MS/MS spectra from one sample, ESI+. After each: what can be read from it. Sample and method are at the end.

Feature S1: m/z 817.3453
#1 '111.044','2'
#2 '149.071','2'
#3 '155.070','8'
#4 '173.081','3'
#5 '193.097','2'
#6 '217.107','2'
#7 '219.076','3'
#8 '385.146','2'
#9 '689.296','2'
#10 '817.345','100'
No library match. No formula scored well. It comes off at 4.7 min.

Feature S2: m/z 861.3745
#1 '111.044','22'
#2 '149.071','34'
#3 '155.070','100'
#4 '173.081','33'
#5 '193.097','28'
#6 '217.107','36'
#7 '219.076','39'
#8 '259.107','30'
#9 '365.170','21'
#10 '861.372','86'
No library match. No formula scored well. It comes off at 4.7 min.

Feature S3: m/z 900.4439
#1 '111.044','18' C6H7O2+
#2 '155.070','100'
#3 '156.074','9'
#4 '173.081','42'
#5 '217.107','40'
#6 '261.133','7' C12H21O6+
#7 '389.180','11' C18H29O9+
#8 '433.206','23' C20H33O10+
#9 '434.210','5'
#10 '649.306','9' C30H49O15+
Ion C40H70NO21+, likely [M+NH4]+ of C40H66O21; structure open. It comes off at 4.7 min.

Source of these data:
Source: Homo sapiens
Acquired on: Q Exactive
Preparation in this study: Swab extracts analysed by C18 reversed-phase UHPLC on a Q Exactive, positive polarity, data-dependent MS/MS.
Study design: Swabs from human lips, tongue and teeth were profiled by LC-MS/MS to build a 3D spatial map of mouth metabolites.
Method: C18 RP-UHPLC, Q Exactive, positive mode
Material: mouth swab
Project: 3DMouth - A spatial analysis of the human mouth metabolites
Keywords: Human, Swab, Mouth, Teeth
